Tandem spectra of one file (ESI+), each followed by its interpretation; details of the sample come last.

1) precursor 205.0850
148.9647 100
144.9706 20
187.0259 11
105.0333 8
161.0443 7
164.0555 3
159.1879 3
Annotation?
Tentative composition C12H13O3+. A better scan would help confirm this. Some main peaks are unassigned, so the spectrum may be mixed. Observed at 1417 s.

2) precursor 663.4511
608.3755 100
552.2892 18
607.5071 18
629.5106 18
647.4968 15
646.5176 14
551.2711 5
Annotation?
Ion formula C42H64O4P+; adduct and structure open. A better scan would help confirm this. Some main peaks are unassigned, so the spectrum may be mixed. Observed at 1409 s.

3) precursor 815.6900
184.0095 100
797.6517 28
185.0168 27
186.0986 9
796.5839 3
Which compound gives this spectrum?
Tentative composition C47H94N2O6P+. The selected precursor is its M+2 isotope peak. Observed at 1390 s.

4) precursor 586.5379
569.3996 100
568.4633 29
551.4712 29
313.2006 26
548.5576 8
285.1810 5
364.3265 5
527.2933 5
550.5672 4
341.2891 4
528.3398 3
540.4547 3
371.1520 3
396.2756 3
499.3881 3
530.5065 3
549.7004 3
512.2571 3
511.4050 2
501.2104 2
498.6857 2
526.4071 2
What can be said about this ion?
Tentative composition C35H72NO5+. Some main peaks are unassigned, so the spectrum may be mixed. Observed at 1392 s.

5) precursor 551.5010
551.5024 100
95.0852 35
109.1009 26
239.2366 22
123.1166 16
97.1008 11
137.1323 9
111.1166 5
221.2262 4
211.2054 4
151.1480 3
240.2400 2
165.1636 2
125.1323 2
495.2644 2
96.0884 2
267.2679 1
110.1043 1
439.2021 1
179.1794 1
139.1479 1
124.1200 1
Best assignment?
Ion formula C35H67O4+; adduct and structure open. Class: Glycerolipids. Observed at 1385 s.
Annotated peaks: m/z 551.5024 precursor | m/z 267.2679 C18H35O+ | m/z 239.2366 C16H31O+ | m/z 221.2262 C16H29+ | m/z 211.2054 C14H27O+ | m/z 165.1636 C12H21+ | m/z 151.1480 C11H19+ | m/z 137.1323 C10H17+ | m/z 125.1323 C9H17+ | m/z 123.1166 C9H15+ | m/z 111.1166 C8H15+ | m/z 109.1009 C8H13+ | m/z 97.1008 C7H13+ | m/z 95.0852 C7H11+

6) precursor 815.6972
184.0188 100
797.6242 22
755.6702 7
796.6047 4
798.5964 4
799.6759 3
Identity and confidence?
Tentative composition C47H96N2O6P+. Observed at 1415 s.

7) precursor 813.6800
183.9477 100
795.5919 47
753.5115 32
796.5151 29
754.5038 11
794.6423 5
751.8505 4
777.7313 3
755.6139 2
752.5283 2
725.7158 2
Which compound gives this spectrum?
Tentative composition C47H94N2O6P+. A better scan would help confirm this. Some main peaks are unassigned, so the spectrum may be mixed. Observed at 1415 s.

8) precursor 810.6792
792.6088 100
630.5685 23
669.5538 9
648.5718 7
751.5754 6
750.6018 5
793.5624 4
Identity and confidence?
Ion formula C48H92NO8+; adduct and structure open. A better scan would help confirm this. Some main peaks are unassigned, so the spectrum may be mixed. Observed at 1418 s.

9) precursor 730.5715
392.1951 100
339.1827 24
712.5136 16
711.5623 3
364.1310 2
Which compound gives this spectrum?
Tentative composition C41H81NO7P+. A better scan would help confirm this. Observed at 1382 s.

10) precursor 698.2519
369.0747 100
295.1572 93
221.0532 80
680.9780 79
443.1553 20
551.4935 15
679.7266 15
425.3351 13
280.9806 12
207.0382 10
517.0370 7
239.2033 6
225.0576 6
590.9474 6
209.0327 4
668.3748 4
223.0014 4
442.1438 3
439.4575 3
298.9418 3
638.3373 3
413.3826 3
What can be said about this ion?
Reads as siloxane background ion. A better scan would help confirm this. Observed at 1391 s.

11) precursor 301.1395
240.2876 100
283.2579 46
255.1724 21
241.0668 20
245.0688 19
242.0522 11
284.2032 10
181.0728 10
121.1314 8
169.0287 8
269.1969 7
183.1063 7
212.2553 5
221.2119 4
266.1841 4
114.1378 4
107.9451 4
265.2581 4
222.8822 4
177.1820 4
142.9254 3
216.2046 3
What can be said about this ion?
Ion formula C16H22NaO4+; adduct and structure open. This ion alone may not settle the call. Observed at 1397 s.

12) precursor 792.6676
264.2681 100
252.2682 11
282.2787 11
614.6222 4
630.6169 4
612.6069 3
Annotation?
Likely the lipid HexCer 42:2;O2 (C48H91NO8, [M+H-H2O]+). Observed at 1405 s.
Annotated peaks: m/z 614.6222 C42H80NO+ | m/z 282.2787 C18H36NO+ | m/z 264.2681 C18H34N+ | m/z 252.2682 C17H34N+

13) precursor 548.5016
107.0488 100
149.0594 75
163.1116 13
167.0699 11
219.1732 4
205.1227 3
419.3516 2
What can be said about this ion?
[M+NH4]+ of C35H62O3; probably Irganox 1076, CCCCCCCCCCCCCCCCCCOC(=O)CCc1cc(C(C)(C)C)c(O)c(C(C)(C)C)c1 or a near isomer. Class: Fatty Acyls. Observed at 1393 s.
Ranked candidates for C35H62O3 [M+NH4]+: Irganox 1076, CCCCCCCCCCCCCCCCCCOC(=O)CCc1cc(C(C)(C)C)c(O)c(C(C)(C)C)c1 (82%) | something else (18%)
Annotated peaks: m/z 167.0699 C9H11O3+ | m/z 163.1116 C11H15O+ | m/z 149.0594 C9H9O2+ | m/z 107.0488 C7H7O+

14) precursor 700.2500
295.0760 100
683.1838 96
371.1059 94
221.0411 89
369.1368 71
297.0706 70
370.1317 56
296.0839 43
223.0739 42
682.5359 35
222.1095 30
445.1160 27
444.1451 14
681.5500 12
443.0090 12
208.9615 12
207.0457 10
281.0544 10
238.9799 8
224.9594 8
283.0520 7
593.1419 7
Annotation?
Reads as siloxane background ion. A better scan would help confirm this. Observed at 1385 s.

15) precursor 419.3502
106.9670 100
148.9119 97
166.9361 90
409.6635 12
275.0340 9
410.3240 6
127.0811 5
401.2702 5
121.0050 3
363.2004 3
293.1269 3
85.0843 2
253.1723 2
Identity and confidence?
Tentative composition C27H47O3+. A better scan would help confirm this. Some main peaks are unassigned, so the spectrum may be mixed. Observed at 1397 s.

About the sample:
MS platform: LTQ Velos ETD
Study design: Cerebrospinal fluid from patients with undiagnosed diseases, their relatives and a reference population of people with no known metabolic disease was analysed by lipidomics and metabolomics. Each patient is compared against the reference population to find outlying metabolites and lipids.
Run type: pooled QC
Method: LC-MS/MS lipidomics, positive mode
Title: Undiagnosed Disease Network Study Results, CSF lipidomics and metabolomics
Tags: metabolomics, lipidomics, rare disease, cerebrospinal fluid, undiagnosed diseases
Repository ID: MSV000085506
